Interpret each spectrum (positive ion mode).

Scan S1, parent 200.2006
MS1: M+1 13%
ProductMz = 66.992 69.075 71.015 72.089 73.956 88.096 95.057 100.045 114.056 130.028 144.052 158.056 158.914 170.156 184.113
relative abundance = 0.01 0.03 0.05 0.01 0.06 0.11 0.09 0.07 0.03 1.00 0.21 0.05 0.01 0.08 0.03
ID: Tentative composition C12H26NO+. This scan alone may not settle the call. Much of the strong signal is not assigned to this ion. Eluted at 80.8 min. Collision energy 35.

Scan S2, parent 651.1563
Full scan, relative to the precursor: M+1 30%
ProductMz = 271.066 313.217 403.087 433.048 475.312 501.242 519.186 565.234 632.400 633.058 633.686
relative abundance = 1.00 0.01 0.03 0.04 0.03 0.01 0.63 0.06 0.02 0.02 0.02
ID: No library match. Candidate ion formulas, none certain: C29H31O17+ (score 0.84, explains 64%). Top candidate: [M+H]+ of C29H30O17. Assuming C29H31O17+: fragments: 519.186 C26H31O11+, 271.066 C8H15O10+. Eluted at 81.5 min. Collision energy 35.

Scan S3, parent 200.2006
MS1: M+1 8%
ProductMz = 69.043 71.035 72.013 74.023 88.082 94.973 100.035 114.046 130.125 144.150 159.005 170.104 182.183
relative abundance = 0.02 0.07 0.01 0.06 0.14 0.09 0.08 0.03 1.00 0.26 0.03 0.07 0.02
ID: Tentative composition C12H26NO+. This scan alone may not settle the call. Much of the strong signal is not assigned to this ion. Eluted at 81.2 min. Collision energy 35.

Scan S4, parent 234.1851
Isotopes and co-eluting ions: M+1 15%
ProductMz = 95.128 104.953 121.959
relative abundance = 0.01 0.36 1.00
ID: Tentative composition C15H24NO+. This scan alone may not settle the call. Much of the strong signal is not assigned to this ion. Eluted at 80.3 min. Collision energy 35.

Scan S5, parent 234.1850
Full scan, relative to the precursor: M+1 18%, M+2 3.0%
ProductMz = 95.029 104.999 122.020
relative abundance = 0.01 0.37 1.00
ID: Tentative composition C15H24NO+. This scan alone may not settle the call. Much of the strong signal is not assigned to this ion. Eluted at 80.4 min. Collision energy 35.

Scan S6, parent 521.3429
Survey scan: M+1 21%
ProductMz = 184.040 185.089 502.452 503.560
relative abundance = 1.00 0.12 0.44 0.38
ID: Tentative composition C26H51NO7P+. What was isolated is the M+1 isotope of that ion. Eluted at 81.1 min. Collision energy 35.

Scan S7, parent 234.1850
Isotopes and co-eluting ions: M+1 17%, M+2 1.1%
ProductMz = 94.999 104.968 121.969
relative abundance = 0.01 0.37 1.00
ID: Tentative composition C15H24NO+. This scan alone may not settle the call. Much of the strong signal is not assigned to this ion. Eluted at 80.2 min. Collision energy 35.

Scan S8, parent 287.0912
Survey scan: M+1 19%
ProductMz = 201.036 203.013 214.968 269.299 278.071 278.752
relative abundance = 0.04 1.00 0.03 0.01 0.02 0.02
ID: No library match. Candidate ion formulas, none certain: C16H15O5+ (score 0.84, explains 58%). Top candidate: [M+H]+ of C16H14O5. Eluted at 81.4 min. Collision energy 35.

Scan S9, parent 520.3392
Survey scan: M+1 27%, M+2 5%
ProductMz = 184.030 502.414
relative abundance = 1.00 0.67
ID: Tentative composition C26H51NO7P+. This scan alone may not settle the call. Confidence 0.75. Eluted at 81.2 min. Collision energy 35.

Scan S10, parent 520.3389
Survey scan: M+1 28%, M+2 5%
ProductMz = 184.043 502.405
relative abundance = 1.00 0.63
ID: Tentative composition C26H51NO7P+. This scan alone may not settle the call. Confidence 0.83. Eluted at 81.7 min. Collision energy 35.

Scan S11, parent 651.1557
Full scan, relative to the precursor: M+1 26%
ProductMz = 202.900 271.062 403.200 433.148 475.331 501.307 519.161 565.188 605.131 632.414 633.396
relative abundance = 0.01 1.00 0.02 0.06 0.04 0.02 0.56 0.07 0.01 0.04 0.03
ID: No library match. Candidate ion formulas, none certain: C37H26F3N2O4S+ (score 0.29, explains 72%). Eluted at 80.8 min. Collision energy 35.

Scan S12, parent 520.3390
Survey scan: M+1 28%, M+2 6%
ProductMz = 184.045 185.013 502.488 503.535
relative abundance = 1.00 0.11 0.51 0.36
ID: Tentative composition C26H51NO7P+. Eluted at 81.3 min. Collision energy 35.

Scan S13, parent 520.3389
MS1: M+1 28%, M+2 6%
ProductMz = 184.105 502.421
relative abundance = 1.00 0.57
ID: Tentative composition C26H51NO7P+. This scan alone may not settle the call. Much of the strong signal is not assigned to this ion. Eluted at 81.6 min. Collision energy 35.

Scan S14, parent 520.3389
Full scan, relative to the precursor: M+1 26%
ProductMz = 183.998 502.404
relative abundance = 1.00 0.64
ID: Tentative composition C26H51NO7P+. This scan alone may not settle the call. Much of the strong signal is not assigned to this ion. Eluted at 81.1 min. Collision energy 35.

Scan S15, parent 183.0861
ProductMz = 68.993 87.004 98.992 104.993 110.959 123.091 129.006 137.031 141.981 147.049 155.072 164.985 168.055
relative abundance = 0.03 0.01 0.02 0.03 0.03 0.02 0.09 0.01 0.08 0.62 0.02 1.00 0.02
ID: Likely inorganic or metal-containing ion. This scan alone may not settle the call. Confidence 0.78. Eluted at 81.1 min. Collision energy 35.

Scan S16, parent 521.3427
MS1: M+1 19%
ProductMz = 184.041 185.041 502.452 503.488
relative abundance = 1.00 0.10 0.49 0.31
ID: Tentative composition C26H51NO7P+. What was isolated is the M+1 isotope of that ion. Eluted at 81.7 min. Collision energy 35.

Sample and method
Listed for the study as a whole: Petroselinum crispum, blank sample
Acquired on: LTQ-FT (Thermo Fisher Scientific)
Sample metadata: treatment: cultivation shelf grown; tissue: shoot; organism: Petroselinum crispum; cultivar: Paramount
Dataset: LC-MS analysis of parsley
